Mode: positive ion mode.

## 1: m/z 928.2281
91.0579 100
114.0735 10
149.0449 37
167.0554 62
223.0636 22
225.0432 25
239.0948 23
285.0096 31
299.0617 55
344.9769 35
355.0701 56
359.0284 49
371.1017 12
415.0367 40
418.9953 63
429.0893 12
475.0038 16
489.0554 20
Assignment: Likely siloxane background ion. Estimated probability 0.95. Retention time: 11.7 min.

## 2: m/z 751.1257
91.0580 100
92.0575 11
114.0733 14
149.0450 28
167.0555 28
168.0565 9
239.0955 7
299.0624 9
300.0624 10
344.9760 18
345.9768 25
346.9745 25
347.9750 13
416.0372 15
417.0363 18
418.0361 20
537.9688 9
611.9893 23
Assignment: Low-mass fragments fit 149.0450 C5H9O5+. Retention time: 11.7 min.

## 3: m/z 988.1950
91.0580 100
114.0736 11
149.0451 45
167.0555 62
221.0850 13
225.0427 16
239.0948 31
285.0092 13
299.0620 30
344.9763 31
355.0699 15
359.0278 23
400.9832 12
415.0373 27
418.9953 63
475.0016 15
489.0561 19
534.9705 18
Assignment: Likely siloxane background ion. Estimated probability 0.95. Retention time: 11.8 min.

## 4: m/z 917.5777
465.2286 15
479.2446 12
480.2522 5
503.2445 42
521.2551 13
537.2497 7 C32H33N4O4+
547.2340 12 C33H31N4O4+
551.2656 100 C33H35N4O4+
552.2731 31 C30H38N3O7+
561.2501 6 C34H33N4O4+
565.2445 26 C33H33N4O5+
579.2603 33 C34H35N4O5+
606.2480 6
607.2552 17 C35H35N4O6+
621.2712 15 C36H37N4O6+
639.2814 47 C36H39N4O7+
885.5528 11 C55H73N4O6+ loss of CH4O
917.5784 12 precursor
Assignment: Tentative composition C56H77N4O7+. Estimated probability 0.54. Retention time: 11.5 min.
Candidates for C56H76N4O7 [M+H]+, with the chance of each: C=Cc1c(C)c2cc3nc(c4c5nc(cc6[nH]c(cc1[nH]2)c(C)c6CC)C(C)=C5C(=O)OC4(OC)C(=O)OC)C(CCC(=O)OCC=C(C)CCCC(C)CCCC(C)CCCC(C)C)C3C: 0.27; C=Cc1c2[nH]c(c1C)C=C1N=C(C(=C(O)C(=O)OC)C3=NC(=CC4=NC(=C2)C(C)=C4CC)C(C)=C3C(=O)OC)C(CCC(=O)OCC=C(C)CCCC(C)CCCC(C)CCCC(C)C)C1C: 0.04; none of these: 0.69

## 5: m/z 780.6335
95.0861 4
100.0762 6 C5H10NO+
118.0866 33 C5H12NO2+
160.0968 3
216.1232 5 C10H18NO4+
236.1494 13 C10H22NO5+
237.1528 4
252.1442 100 C10H22NO6+
436.3787 5 C27H50NO3+
454.3889 9 C27H52NO4+
498.3788 33 C28H52NO6+
516.3895 47 C28H54NO7+
780.6372 81 precursor
Assignment: Tentative composition C46H86NO8+. Estimated probability 0.62. Retention time: 11.8 min.

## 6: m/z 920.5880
89.0604 15
91.0581 35
167.0556 23 C5H11O6+
503.2453 15
504.2482 24
505.2497 25 C33H33N2O3+
522.2577 17
552.2679 51
553.2740 100
554.2770 68 C32H36N5O4+
555.2803 19
567.2491 18 C34H35N2O6+
581.2665 25 C35H37N2O6+
609.2601 20 C36H37N2O7+
641.2836 45 C35H39N5O7+•
642.2849 34
888.5587 26
920.5795 23
Assignment: Tentative composition C55H78N5O7+. Another ion of the same compound would help confirm this. Estimated probability 0.64. Retention time: 11.6 min.

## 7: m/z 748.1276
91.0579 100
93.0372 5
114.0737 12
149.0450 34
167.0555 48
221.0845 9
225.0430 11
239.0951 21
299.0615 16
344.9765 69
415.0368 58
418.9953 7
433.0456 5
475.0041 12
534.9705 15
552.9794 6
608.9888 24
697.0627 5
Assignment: Likely siloxane background ion. Estimated probability 0.95. Retention time: 11.7 min.

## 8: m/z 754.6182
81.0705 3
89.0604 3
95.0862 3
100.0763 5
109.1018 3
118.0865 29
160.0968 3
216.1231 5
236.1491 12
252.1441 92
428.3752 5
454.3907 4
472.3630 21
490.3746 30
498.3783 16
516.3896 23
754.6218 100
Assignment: Candidate ion formulas, none certain: C44H84NO8+ 0.83. If right, neutral C44H83NO8, [M+H]+. Under C44H84NO8+: assigned ions: 516.3896 C28H54NO7+, 498.3783 C28H52NO6+, 490.3746 C26H52NO7+, 472.3630 C26H50NO6+, 454.3907 C27H52NO4+, 428.3752 C25H50NO4+, 252.1441 C10H22NO6+, 236.1491 C10H22NO5+, 216.1231 C10H18NO4+, 118.0865 C5H12NO2+, 100.0763 C5H10NO+. Retention time: 11.9 min.

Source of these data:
Source given for the study: environmental samples
Instrument: Q Exactive
Preparation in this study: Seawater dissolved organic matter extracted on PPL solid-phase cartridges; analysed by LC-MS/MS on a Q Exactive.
Setting: coastal survey (SMART)
Extract: PPL solid phase extraction
Material: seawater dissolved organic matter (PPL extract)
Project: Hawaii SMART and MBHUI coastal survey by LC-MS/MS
